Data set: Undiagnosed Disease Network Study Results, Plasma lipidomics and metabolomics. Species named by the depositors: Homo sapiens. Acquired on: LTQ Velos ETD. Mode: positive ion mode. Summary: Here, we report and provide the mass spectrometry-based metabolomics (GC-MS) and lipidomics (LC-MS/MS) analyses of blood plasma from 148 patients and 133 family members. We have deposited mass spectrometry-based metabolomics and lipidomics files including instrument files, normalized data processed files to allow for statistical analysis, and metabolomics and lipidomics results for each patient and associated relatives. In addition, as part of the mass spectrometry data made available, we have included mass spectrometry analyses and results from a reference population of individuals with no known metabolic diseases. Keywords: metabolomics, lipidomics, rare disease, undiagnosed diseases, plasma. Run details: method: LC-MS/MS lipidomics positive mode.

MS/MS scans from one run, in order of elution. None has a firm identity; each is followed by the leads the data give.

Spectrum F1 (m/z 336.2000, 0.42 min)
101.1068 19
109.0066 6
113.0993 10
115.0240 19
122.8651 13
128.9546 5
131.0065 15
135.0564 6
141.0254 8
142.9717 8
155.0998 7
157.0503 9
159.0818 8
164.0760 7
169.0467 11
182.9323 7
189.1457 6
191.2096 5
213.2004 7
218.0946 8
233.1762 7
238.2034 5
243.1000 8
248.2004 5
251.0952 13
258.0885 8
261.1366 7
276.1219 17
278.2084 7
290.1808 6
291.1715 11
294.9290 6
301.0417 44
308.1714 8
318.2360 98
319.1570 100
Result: Ion formula probably C15H30NO7+. Another ion of the same compound would help confirm this. Some main peaks are unassigned, so the spectrum may be mixed.

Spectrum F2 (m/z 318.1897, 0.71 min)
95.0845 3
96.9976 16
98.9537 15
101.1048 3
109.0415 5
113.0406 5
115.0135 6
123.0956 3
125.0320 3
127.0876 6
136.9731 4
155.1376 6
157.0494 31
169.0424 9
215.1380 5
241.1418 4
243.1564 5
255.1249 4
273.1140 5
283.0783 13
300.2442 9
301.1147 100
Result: Ion formula C15H28NO6+; adduct and structure open. This scan alone may not settle the call. Some main peaks are unassigned, so the spectrum may be mixed.

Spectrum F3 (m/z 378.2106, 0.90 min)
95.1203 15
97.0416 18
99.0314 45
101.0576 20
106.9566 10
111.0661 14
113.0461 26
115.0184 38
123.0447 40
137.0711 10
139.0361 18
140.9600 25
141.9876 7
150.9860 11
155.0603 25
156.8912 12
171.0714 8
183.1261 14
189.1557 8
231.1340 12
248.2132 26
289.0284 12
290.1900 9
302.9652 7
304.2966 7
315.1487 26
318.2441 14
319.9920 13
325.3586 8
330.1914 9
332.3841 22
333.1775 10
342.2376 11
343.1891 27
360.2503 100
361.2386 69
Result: Low-mass fragments fit 155.0603 C10H7N2+, 137.0711 C7H9N2O+, 111.0661 C4H7N4+.

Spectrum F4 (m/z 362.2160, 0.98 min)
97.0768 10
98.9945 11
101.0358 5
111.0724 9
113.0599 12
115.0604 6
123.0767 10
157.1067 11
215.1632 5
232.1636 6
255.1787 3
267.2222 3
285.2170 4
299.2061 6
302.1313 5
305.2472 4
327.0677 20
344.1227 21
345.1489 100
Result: Ion formula C17H32NO7+; adduct and structure open. This scan alone may not settle the call. Some main peaks are unassigned, so the spectrum may be mixed.

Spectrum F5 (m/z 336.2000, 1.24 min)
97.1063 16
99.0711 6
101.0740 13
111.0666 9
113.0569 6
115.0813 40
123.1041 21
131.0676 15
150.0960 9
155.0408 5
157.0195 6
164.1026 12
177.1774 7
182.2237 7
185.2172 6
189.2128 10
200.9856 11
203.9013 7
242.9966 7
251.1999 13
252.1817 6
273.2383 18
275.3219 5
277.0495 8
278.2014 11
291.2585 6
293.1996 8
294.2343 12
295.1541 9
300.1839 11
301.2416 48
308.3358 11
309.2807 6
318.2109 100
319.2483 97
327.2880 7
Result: Ion formula probably C15H30NO7+. Another ion of the same compound would help confirm this. Some main peaks are unassigned, so the spectrum may be mixed.

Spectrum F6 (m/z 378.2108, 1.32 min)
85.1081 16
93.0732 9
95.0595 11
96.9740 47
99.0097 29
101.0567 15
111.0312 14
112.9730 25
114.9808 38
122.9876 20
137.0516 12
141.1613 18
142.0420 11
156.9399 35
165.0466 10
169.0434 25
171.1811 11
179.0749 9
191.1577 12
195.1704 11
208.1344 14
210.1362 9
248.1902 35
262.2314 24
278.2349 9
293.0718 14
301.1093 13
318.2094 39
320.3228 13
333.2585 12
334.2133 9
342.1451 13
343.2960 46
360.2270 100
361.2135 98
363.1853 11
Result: Ion formula probably C17H32NO8+. This scan alone may not settle the call. Some main peaks are unassigned, so the spectrum may be mixed.

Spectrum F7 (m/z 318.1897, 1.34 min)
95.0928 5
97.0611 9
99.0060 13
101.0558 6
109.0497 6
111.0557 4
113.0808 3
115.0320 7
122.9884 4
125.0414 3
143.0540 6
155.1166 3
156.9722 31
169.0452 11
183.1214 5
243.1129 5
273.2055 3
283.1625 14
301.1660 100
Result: Ion formula C15H28NO6+; adduct and structure open. This scan alone may not settle the call.

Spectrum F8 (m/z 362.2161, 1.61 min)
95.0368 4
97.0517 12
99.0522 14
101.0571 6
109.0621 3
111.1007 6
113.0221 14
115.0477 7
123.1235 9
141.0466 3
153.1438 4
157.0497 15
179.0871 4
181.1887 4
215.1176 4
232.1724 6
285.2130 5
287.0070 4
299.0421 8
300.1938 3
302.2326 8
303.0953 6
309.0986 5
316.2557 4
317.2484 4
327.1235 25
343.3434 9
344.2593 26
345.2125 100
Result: Ion formula C17H32NO7+; adduct and structure open. This scan alone may not settle the call.

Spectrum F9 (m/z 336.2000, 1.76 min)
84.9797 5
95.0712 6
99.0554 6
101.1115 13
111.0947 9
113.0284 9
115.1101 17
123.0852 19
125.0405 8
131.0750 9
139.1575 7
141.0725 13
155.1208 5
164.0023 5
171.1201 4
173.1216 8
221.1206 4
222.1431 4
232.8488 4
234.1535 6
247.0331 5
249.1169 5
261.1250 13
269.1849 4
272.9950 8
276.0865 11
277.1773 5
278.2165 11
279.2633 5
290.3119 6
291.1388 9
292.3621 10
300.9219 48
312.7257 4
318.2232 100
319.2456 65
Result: Ion formula C15H30NO7+; adduct and structure open. Another ion of the same compound would help confirm this. Some main peaks are unassigned, so the spectrum may be mixed.

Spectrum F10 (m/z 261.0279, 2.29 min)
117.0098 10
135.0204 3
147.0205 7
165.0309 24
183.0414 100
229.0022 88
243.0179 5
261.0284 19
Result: Likely metal adduct ion. Confidence 0.72.

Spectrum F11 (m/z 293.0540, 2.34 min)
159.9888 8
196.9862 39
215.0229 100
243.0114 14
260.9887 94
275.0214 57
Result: Likely inorganic or metal-containing ion. This scan alone may not settle the call. Confidence 0.78.

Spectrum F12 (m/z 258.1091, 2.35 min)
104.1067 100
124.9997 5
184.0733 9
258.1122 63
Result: Tentative formulas, best first: C8H21NO6P+ 0.57; C10H21KNO4+ 0.13. Assuming C8H21NO6P+: fragment formulas: 184.0733 C5H15NO4P+, 124.9997 C2H6O4P+, 104.1067 C5H14NO+.

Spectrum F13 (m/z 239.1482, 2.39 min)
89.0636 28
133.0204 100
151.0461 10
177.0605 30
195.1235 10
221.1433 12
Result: Ion formula C10H23O6+; adduct and structure open. This scan alone may not settle the call. Some main peaks are unassigned, so the spectrum may be mixed.

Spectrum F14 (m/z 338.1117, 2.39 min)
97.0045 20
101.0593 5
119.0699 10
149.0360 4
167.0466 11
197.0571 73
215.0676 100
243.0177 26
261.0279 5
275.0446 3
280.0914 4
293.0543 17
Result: Mass differences fit C2H7N to 293.0543. Low-mass fragments fit 119.0699 C5H11O3+. Tentative formulas, best first: C14H22NNaO5P+ 0.08.

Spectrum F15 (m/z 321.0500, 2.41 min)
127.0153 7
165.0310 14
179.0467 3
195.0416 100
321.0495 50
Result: Tentative formulas, best first: C12H14N2NaO5S+ 0.12.
